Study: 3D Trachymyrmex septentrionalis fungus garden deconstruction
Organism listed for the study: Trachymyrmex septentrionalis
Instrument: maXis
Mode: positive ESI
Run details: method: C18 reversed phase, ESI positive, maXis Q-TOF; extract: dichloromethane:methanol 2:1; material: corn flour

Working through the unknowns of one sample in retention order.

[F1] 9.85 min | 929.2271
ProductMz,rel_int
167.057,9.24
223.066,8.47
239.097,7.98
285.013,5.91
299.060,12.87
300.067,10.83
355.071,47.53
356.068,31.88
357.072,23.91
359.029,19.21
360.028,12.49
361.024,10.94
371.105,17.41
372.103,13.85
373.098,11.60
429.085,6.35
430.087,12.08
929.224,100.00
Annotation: Reads as siloxane background ion. Confidence 0.95.

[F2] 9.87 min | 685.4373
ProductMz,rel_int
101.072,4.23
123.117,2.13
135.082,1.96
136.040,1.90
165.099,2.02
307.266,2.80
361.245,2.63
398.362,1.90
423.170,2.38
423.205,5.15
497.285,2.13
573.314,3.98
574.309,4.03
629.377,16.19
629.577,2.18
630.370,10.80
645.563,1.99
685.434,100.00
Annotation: Ion formula probably C42H63NaO4P+. Another ion of the same compound would help confirm this.

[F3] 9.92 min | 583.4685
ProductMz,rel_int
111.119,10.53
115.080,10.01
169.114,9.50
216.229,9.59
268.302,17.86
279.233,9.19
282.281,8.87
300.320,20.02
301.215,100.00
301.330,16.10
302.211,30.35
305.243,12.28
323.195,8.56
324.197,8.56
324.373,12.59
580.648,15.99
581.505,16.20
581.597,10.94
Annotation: Ion formula probably C36H64NaO4+. This scan alone may not settle the call.

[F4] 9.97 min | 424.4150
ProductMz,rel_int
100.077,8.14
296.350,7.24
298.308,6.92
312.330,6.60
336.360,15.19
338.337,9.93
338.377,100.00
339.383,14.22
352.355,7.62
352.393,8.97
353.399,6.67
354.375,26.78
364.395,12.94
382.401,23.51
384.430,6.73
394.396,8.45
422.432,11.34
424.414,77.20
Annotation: The ion is C27H54NO2+. This scan alone may not settle the call. Confidence 0.91.
Peak formulas, by exact mass: 424.414 C27H54NO2+ (precursor) | 364.395 C25H50N+ (C2H4O2 lost) | 354.375 C23H48NO+ (C4H6O lost) | 352.393 C24H50N+ (C3H4O2 lost) | 338.377 C23H48N+ (C4H6O2 lost) | 100.077 C5H10NO+

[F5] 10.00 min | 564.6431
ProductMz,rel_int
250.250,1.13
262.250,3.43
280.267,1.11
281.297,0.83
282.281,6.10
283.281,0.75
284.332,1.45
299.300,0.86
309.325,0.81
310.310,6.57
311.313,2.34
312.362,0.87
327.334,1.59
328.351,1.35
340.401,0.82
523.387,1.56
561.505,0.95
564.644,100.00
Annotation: Ion formula probably C39H82N+. This scan alone may not settle the call.

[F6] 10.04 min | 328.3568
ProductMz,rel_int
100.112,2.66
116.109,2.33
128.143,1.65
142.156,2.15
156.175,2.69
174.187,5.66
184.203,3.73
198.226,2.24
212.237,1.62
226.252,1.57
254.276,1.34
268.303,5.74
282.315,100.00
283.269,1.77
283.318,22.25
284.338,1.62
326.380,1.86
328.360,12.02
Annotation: Ion formula probably C21H46NO+. Confidence 0.84.
Peak formulas, by exact mass: 328.360 C21H46NO+ (precursor) | 282.315 C19H40N+ (C2H6O lost) | 174.187 C10H24NO+ (C11H22 lost)

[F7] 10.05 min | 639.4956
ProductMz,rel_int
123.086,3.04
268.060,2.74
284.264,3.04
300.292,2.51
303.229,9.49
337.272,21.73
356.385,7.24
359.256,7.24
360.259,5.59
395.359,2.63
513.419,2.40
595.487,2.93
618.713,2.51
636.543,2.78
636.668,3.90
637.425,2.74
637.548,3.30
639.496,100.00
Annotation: Ion formula probably C41H67O5+. This scan alone may not settle the call.

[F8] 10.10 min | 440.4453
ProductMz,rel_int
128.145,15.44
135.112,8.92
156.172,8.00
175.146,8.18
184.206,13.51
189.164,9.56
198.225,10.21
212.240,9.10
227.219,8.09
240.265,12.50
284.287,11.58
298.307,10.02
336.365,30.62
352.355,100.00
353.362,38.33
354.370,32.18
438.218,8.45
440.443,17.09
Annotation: Ion formula probably C28H58NO2+.

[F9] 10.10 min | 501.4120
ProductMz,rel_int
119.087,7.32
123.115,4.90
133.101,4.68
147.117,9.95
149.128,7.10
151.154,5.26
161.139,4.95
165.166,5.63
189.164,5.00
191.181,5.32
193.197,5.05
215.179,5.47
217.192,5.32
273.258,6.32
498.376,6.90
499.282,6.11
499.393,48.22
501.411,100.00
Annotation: Ion formula probably C33H57OS+.

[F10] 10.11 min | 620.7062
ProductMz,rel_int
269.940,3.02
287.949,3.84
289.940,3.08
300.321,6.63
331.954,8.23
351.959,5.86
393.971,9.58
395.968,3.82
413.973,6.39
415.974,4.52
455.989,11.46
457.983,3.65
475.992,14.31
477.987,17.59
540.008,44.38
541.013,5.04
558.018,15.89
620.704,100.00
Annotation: Reads as inorganic or metal-containing ion. Confidence 0.80.

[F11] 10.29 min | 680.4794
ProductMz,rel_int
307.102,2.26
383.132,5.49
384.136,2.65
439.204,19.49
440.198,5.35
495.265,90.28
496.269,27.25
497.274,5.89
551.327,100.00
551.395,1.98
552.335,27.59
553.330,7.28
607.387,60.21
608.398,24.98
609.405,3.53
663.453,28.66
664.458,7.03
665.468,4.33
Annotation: Likely Tris(2,4-di-tert-butylphenyl)phosphate, CC(C)(C)c1ccc(OP(=O)(Oc2ccc(C(C)(C)C)cc2C(C)(C)C)Oc2ccc(C(C)(C)C)cc2C(C)(C)C)c(C(C)(C)C)c1 (C42H63O4P, [M+NH4]+). Class: Organic phosphoric acids and derivatives. Confidence 0.80.
Peak formulas, by exact mass: 663.453 C42H64O4P+ (NH3 lost) | 608.398 C38H57O4P+• | 552.335 C34H49O4P+• | 551.327 C34H48O4P+ (C8H19N lost) | 495.265 C30H40O4P+ (C12H27N lost) | 440.198 C25H31NO4P+ | 439.204 C26H32O4P+
Structure candidates for C42H63O4P [M+NH4]+, most likely first: Tris(2,4-di-tert-butylphenyl)phosphate, CC(C)(C)c1ccc(OP(=O)(Oc2ccc(C(C)(C)C)cc2C(C)(C)C)Oc2ccc(C(C)(C)C)cc2C(C)(C)C)c(C(C)(C)C)c1 (80%) | none of these (20%)

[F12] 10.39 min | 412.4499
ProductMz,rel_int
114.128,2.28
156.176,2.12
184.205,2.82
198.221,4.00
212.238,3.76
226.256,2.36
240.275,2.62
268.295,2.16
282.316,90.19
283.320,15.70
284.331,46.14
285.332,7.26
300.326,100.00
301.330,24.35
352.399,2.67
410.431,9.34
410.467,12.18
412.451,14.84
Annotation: Ion formula probably C27H58NO+. Confidence 0.74.
Peak formulas, by exact mass: 412.451 C27H58NO+ (precursor) | 300.326 C19H42NO+ (C8H16 lost) | 284.331 C19H42N+ (C8H16O lost) | 282.316 C19H40N+ (C8H18O lost)

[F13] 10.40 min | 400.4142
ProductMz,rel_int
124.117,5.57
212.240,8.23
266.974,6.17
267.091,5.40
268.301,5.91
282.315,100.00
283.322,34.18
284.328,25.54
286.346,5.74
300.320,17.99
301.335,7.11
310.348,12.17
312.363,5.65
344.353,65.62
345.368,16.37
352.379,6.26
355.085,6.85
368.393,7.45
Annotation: Ion formula probably C25H54NO2+. This scan alone may not settle the call. Confidence 0.78.
Peak formulas, by exact mass: 344.353 C21H46NO2+ (C4H8 lost) | 312.363 C21H46N+ (C4H8O2 lost) | 310.348 C21H44N+ (C4H10O2 lost) | 282.315 C19H40N+ (C6H14O2 lost) | 268.301 C18H38N+ (C7H16O2 lost)

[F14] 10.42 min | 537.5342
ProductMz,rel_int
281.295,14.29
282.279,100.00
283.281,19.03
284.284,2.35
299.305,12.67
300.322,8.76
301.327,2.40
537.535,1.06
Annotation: Tentatively N-[2-(hexadecanoylamino)ethyl]hexadecanamide, CCCCCCCCCCCCCCCC(=O)NCCNC(=O)CCCCCCCCCCCCCCC or a related isomer (C34H68N2O2, [M+H]+). Confidence 0.68.
Peak formulas, by exact mass: 537.535 C34H69N2O2+ (precursor) | 299.305 C18H39N2O+ | 282.279 C18H36NO+ | 281.295 C18H37N2+
Structure candidates for C34H68N2O2 [M+H]+, most likely first: N-[2-(hexadecanoylamino)ethyl]hexadecanamide, CCCCCCCCCCCCCCCC(=O)NCCNC(=O)CCCCCCCCCCCCCCC (68%) | none of these (32%)

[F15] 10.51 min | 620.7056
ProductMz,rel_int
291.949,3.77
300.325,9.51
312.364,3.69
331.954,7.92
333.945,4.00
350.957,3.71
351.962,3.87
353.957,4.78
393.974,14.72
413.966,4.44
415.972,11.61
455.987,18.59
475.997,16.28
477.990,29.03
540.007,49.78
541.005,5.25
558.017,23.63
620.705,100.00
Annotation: Reads as inorganic or metal-containing ion. Confidence 0.80.

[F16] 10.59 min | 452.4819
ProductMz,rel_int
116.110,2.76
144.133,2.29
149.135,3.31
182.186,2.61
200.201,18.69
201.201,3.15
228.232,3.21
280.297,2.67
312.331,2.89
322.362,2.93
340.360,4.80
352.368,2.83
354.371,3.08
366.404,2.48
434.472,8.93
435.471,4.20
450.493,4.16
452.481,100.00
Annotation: Ion formula probably C30H62NO+.

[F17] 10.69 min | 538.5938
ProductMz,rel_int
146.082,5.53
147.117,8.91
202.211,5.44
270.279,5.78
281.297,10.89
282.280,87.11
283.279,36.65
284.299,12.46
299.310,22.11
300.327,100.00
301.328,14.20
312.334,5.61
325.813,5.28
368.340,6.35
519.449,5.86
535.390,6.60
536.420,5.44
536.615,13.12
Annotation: Ion formula probably C36H76NO+.

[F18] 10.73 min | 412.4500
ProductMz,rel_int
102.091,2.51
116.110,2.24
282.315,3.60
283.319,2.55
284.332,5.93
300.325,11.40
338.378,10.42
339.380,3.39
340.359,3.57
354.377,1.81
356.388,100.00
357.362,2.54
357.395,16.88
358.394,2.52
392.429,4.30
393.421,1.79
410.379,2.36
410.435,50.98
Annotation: Ion formula probably C27H58NO+. Confidence 0.66.
Peak formulas, by exact mass: 356.388 C23H50NO+ (C4H8 lost) | 338.378 C23H48N+ (C4H10O lost) | 300.325 C19H42NO+ (C8H16 lost) | 284.332 C19H42N+ (C8H16O lost)

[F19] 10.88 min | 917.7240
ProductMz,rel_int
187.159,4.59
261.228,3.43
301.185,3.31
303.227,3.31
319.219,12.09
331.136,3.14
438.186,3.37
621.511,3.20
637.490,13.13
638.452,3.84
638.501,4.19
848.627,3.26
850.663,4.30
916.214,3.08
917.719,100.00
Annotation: Ion formula probably C57H98NaO7+. This scan alone may not settle the call.

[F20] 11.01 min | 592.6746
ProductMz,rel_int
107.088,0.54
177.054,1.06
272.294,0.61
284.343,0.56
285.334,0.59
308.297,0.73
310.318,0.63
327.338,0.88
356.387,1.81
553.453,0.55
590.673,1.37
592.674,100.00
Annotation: Ion formula probably C41H86N+. This scan alone may not settle the call.

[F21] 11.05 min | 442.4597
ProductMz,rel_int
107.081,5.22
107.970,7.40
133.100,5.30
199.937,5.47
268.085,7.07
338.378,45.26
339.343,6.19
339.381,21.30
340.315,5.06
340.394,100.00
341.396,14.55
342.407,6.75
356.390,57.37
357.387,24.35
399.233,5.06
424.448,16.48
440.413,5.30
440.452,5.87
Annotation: Tentative formulas, best first: C28H60NO2+, score 0.76. The first would be C28H59NO2 as [M+H]+. Assuming C28H60NO2+: fragments: 356.390 C23H50NO+, 340.394 C23H50N+, 338.378 C23H48N+.

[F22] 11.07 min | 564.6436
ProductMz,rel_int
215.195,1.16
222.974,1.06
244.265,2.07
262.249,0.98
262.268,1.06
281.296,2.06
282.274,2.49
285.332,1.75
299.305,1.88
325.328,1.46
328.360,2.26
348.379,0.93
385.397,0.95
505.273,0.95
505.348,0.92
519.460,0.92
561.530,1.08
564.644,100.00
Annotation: Ion formula probably C39H82N+. This scan alone may not settle the call.

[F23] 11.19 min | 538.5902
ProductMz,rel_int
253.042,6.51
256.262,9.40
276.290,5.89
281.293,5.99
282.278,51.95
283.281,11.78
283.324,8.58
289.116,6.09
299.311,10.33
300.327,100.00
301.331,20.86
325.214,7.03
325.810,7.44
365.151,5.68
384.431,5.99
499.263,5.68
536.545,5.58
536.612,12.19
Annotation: Ion formula probably C36H76NO+.

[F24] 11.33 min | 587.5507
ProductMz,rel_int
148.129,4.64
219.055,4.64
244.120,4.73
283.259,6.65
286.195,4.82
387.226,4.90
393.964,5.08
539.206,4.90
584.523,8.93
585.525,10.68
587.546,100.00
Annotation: Ion formula probably C36H72N2NaO2+. Another ion of the same compound would help confirm this.

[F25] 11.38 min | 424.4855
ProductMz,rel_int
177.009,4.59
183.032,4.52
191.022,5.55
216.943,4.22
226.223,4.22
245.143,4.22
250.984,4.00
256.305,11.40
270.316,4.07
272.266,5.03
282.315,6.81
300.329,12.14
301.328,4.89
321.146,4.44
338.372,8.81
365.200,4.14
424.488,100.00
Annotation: Ion formula probably C29H62N+. This scan alone may not settle the call.
